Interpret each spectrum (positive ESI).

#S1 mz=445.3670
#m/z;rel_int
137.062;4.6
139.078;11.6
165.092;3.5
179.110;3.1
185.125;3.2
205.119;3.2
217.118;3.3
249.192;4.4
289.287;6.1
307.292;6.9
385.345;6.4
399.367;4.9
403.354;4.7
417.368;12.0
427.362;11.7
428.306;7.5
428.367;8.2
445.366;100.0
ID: Ion formula probably C29H49O3+. Observed at 9.7 min.

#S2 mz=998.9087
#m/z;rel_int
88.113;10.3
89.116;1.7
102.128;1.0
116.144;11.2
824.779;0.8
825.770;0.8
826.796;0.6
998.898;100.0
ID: Fragments with one fitting formula: 116.144 C7H18N+, 102.128 C6H16N+. Observed at 10.5 min.

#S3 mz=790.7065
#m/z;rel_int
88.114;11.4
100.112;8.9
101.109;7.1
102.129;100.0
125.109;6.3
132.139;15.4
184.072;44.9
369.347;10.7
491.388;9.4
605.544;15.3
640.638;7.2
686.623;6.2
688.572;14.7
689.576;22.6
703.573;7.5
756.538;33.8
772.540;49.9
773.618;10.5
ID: Fragments with one fitting formula: 132.139 C7H18NO+, 102.129 C6H16N+, 100.112 C6H14N+. Observed at 9.2 min.

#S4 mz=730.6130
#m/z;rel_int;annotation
147.116;2.1;
161.132;2.5;
243.211;2.2;
327.231;4.4;C22H31O2+
367.334;2.1;
369.351;100.0;C27H45+
695.574;20.9;C49H75O2+ loss of H2O + NH3
730.612;20.7;C49H80NO3+ precursor
ID: Probably CE 22:6;O, C49H76O3, as [M+NH4]+. Confidence 0.85. Observed at 9.1 min.

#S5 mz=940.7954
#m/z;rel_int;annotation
267.211;2.3;
285.221;6.8;C20H29O+
339.289;2.2;
577.517;11.0;C37H69O4+
603.533;51.9;C39H71O4+
605.548;3.0;
621.487;4.0;
623.501;16.6;C41H67O4+
625.517;3.1;
649.514;2.1;
905.755;100.0;C59H101O6+ loss of H2O + NH3
922.781;2.6;
940.792;46.3;C59H106NO7+ precursor
ID: Ion formula probably C59H106NO7+. Observed at 9.4 min.

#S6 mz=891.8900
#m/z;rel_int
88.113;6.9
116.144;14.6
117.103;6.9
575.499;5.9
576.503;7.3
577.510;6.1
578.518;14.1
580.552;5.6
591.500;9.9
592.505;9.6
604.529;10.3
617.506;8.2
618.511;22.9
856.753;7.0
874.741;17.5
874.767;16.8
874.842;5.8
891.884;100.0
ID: Fragments with one fitting formula: 117.103 C5H13N2O+, 116.144 C7H18N+. Observed at 9.8 min.

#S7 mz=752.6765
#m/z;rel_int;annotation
88.113;2.2;
453.393;21.0;C28H53O4+
465.393;3.6;C29H53O4+
467.409;5.6;C29H55O4+
479.407;21.1;
481.423;5.0;C30H57O4+
493.423;12.3;C31H57O4+
495.440;2.0;C31H59O4+
507.442;6.0;C32H59O4+
509.457;2.0;C32H61O4+
521.453;2.2;
535.472;5.7;C34H63O4+
537.488;2.0;C34H65O4+
549.487;3.1;C35H65O4+
563.503;11.8;C36H67O4+
577.514;10.8;
591.535;2.7;C38H71O4+
752.674;100.0;C46H90NO6+ precursor
ID: Ion formula C46H90NO6+; adduct and structure open. Confidence 1.00. Observed at 9.6 min.

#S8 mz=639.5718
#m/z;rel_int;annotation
88.112;6.0;
135.121;2.1;
339.292;5.0;
340.293;5.0;
369.320;5.8;
369.353;33.5;C27H45+
383.330;100.0;C27H43O+
509.193;2.7;
510.204;4.1;
590.601;3.0;
604.523;2.2;
604.537;8.9;
622.325;15.9;
622.551;3.0;
622.615;29.6;
639.573;5.3;C43H75O3+ precursor
ID: Ion formula probably C43H75O3+. Likely class: Steroids and steroid derivatives. Confidence 0.74. Observed at 9.4 min.
Possible structures for C43H74O3 [M+H]+ (probability): CCCCCCCCCCCCCCCC(=O)OC1CCC2(C)C(=CC(=O)C3C2CCC2(C)C(C(C)CCCC(C)C)CCC32)C1 (in silico), p=11% | CCCCCCCCCCCCCCCC(=O)OC1CCC2(C)C(CCC3=C4C(=O)CC(C(C)CCCC(C)C)C4(C)CCC32)C1, p=6% | CCCCCCCCCCCCCCCC(=O)OC1CCC2(C)C(=CCC3C2CCC2(C)C(C(C)C(=O)CCC(C)C)CCC32)C1, p=4% | something else, p=79%

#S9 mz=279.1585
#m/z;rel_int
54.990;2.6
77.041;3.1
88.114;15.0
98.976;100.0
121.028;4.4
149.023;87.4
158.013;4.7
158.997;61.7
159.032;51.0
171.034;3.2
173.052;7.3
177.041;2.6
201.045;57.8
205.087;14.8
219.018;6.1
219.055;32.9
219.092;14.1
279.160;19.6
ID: Reads as calcium adduct ion (CaC10H27N2O4+). Confidence 0.73. Observed at 9.5 min.

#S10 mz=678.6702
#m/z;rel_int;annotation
278.283;4.1;C19H36N+
360.352;2.4;
361.354;5.1;
362.358;6.4;
363.359;3.0;
369.351;4.1;C27H45+
641.624;5.6;
642.638;5.2;
643.636;100.0;C44H83O2+ loss of H2O + NH3
660.663;17.0;C44H86NO2+ loss of H2O
661.552;3.1;
661.648;2.7;
678.673;18.6;C44H88NO3+ precursor
ID: Tentatively the lipid Cer 44:1;O2 (C44H87NO3, [M+H]+). Confidence 0.65. Observed at 9.2 min.

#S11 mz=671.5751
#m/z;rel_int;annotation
135.117;3.1;
147.117;4.3;C11H15+
149.132;2.2;
161.132;5.2;C12H17+
175.148;3.0;
189.164;2.0;
203.179;2.2;
215.180;2.0;
233.226;2.5;
243.210;4.1;C18H27+
257.227;2.6;
259.242;2.7;
287.273;2.9;
303.232;14.5;C20H31O2+
367.336;9.8;C27H43+
369.350;100.0;C27H45+
671.573;51.9;C47H75O2+ precursor
ID: Probably CE 20:5, C47H74O2, as [M+H]+. Confidence 0.75. Observed at 9.1 min.

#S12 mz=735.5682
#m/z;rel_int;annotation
88.113;0.9;
184.076;0.6;
303.236;1.0;
349.216;1.7;C24H29O2+
367.225;4.6;
368.343;1.1;
369.352;12.8;C27H45+
370.354;12.5;
461.348;1.1;
552.502;0.7;
648.662;0.6;
672.584;1.7;
700.714;0.7;
717.635;2.8;
735.568;100.0;C49H76NaO3+ precursor
ID: Probably CE 22:6;O, C49H76O3, as [M+Na]+. This ion alone may not settle the call. Confidence 0.79. Observed at 9.1 min.

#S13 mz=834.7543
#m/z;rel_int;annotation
59.064;3.4;
88.078;3.7;
88.113;100.0;
521.450;7.4;
523.470;90.6;C33H63O4+
535.435;4.1;C33H59O5+
547.472;14.4;C35H63O4+
549.486;51.4;C35H65O4+
561.447;6.7;
575.501;92.7;C37H67O4+
577.517;57.0;C37H69O4+
603.529;53.7;
817.692;23.8;
ID: Ion formula C52H100NO6+; adduct and structure open. Confidence 0.92. Observed at 9.5 min.

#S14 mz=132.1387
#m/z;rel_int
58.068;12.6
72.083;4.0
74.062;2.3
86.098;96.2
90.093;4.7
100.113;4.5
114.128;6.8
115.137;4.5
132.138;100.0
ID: Ion formula C7H18NO+; adduct and structure open. A better scan would help confirm this. Much of the strong signal is not assigned to this ion. Observed at 11.1 min.

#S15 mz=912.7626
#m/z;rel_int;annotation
267.210;3.1;
277.216;2.6;
285.220;7.1;C20H29O+
549.486;3.6;
551.502;3.8;
575.502;46.3;C37H67O4+
577.518;23.8;C37H69O4+
595.469;4.8;C39H63O4+
597.487;10.0;C39H65O4+
601.517;15.0;C39H69O4+
613.482;12.8;C39H65O5+
615.496;13.1;C39H67O5+
621.487;17.8;
859.714;2.5;
877.725;100.0;C57H97O6+ loss of H2O + NH3
894.746;2.8;
895.736;31.6;C57H99O7+ loss of NH3
912.760;54.7;C57H102NO7+ precursor
ID: Ion formula probably C57H102NO7+. Observed at 9.1 min.

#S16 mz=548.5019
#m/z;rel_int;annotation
88.114;2.2;
107.048;15.6;
149.060;30.2;C9H9O2+
163.112;4.9;C11H15O+
167.072;17.4;
205.113;2.1;
419.351;62.5;C27H47O3+
471.261;6.3;
475.413;99.5;C31H55O3+ loss of C4H11N
513.440;2.2;
531.409;5.5;
531.478;21.8;C35H63O3+ loss of NH3
548.503;100.0;C35H66NO3+ precursor
ID: [M+NH4]+ of C35H62O3; probably Irganox 1076, CCCCCCCCCCCCCCCCCCOC(=O)CCc1cc(C(C)(C)C)c(O)c(C(C)(C)C)c1 or a near isomer. Confidence 0.87. Observed at 9.6 min.
Possible structures for C35H62O3 [M+NH4]+ (probability): Irganox 1076, CCCCCCCCCCCCCCCCCCOC(=O)CCc1cc(C(C)(C)C)c(O)c(C(C)(C)C)c1, p=39% | octadecyl 3-(2,3-ditert-butyl-4-hydroxyphenyl)propanoate, CCCCCCCCCCCCCCCCCCOC(=O)CCc1ccc(O)c(C(C)(C)C)c1C(C)(C)C, p=3% | something else, p=58%

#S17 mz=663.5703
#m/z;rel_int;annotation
147.115;1.4;
161.131;1.5;
167.107;1.1;
175.149;0.9;
233.228;1.0;
243.209;1.2;
277.216;7.3;C18H29O2+
287.271;0.9;
295.226;22.7;C18H31O3+
369.352;42.0;C27H45+
383.330;1.2;
439.205;1.0;
495.265;2.4;
551.330;2.1;
607.394;3.1;
645.671;2.9;
646.594;1.3;
663.567;100.0;C45H75O3+ precursor
ID: Ion C45H75O3+, likely [M+H]+ of C45H74O3; structure open. Likely class: Steroids and steroid derivatives. Confidence 0.98. Observed at 9.3 min.
Possible structures for C45H74O3 [M+H]+ (probability): CCCCCc1oc(CCCCCCC(=O)OC2CCC3(C)C(=CCC4C3CCC3(C)C(C(C)CCCC(C)C)CCC43)C2)c(C)c1C, p=14% | something else, p=86%

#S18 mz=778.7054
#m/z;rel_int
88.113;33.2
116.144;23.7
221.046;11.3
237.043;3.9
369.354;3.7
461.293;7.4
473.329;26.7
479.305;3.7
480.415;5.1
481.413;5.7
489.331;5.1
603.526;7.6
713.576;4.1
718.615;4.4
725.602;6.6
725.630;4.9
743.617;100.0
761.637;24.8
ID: Fragments with one fitting formula: 116.144 C7H18N+, 88.113 C5H14N+. Observed at 9.4 min.

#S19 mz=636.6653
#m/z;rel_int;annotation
268.300;18.2;C18H38N+
286.309;2.5;
368.388;6.2;C24H50NO+
562.590;0.6;
601.523;1.4;
618.654;24.5;C42H84NO+ loss of H2O
619.639;2.2;C42H83O2+ loss of NH3
636.665;100.0;C42H86NO2+ precursor
ID: Tentatively N-[(2S,3R)-3-hydroxyoctadecan-2-yl]tetracosanamide, CCCCCCCCCCCCCCCCCCCCCCCC(=O)NC(C)C(O)CCCCCCCCCCCCCCC or a related isomer (C42H85NO2, [M+H]+). Confidence 0.53. Observed at 9.3 min.
Possible structures for C42H85NO2 [M+H]+ (probability): N-[(2S,3R)-3-hydroxyoctadecan-2-yl]tetracosanamide, CCCCCCCCCCCCCCCCCCCCCCCC(=O)NC(C)C(O)CCCCCCCCCCCCCCC, p=53% | N-(1-hydroxyoctadecan-2-yl)tetracosanamide, CCCCCCCCCCCCCCCCCCCCCCCC(=O)NC(CO)CCCCCCCCCCCCCCCC, p=5% | something else, p=42%

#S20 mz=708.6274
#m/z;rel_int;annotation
161.132;2.1;
305.247;4.6;C20H33O2+
367.334;19.8;C27H43+
369.351;100.0;C27H45+
673.590;54.6;C47H77O2+ loss of H2O + NH3
708.627;36.3;C47H82NO3+ precursor
ID: Tentatively CCCc1oc(CCCCCCCCCCC(=O)OC2CCC3(C)C(=CCC4C3CCC3(C)C(C(C)CCCC(C)C)CCC43)C2)c(C)c1C or a related isomer (C47H78O3, [M+NH4]+). Confidence 0.52. Observed at 9.4 min.

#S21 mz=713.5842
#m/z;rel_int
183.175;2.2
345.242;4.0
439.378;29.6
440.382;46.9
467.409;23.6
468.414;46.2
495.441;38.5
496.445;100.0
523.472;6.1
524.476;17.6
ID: Ion formula C47H78NaO3+; adduct and structure open. This ion alone may not settle the call. Much of the strong signal is not assigned to this ion. Observed at 9.4 min.

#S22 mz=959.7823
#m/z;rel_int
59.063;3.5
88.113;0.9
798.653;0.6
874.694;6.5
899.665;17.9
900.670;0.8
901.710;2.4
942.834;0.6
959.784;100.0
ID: Ion formula C61H103N2O6+; adduct and structure open. This ion alone may not settle the call. Observed at 9.8 min.

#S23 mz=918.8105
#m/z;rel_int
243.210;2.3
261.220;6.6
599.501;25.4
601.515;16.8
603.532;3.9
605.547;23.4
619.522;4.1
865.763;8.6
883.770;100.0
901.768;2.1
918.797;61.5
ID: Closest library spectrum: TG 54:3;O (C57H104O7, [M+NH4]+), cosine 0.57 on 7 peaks; too weak to name it. Observed at 9.6 min.

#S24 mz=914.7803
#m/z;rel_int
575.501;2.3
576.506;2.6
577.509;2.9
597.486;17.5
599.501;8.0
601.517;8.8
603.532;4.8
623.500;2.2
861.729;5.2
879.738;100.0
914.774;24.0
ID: Ion formula C57H104NO7+; adduct and structure open. Observed at 9.1 min.

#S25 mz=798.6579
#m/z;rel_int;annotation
88.113;0.7;
149.022;1.4;
161.130;1.9;
184.075;0.8;
391.283;7.3;C24H39O4+
408.309;1.0;
499.371;1.4;
501.393;7.2;C32H53O4+
520.516;1.2;
525.390;11.6;
527.410;3.0;C34H55O4+
575.502;37.2;C37H67O4+
577.516;1.5;C37H69O4+
713.585;6.3;C49H77O3+ loss of CH11NO3
736.552;0.8;
780.557;1.0;
798.657;100.0;C50H88NO6+ precursor
ID: Ion formula probably C50H88NO6+. Observed at 9.3 min.

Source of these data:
Study design: Glioblastoma stem-like cells (GSC 8-11) were transduced with lentiviral shRNA against ACADM (two hairpins) or a scrambled control to see how lipid levels change when ACADM is knocked down. Each sample was split into four replicates for lipidomics.
Run type: pooled QC
Data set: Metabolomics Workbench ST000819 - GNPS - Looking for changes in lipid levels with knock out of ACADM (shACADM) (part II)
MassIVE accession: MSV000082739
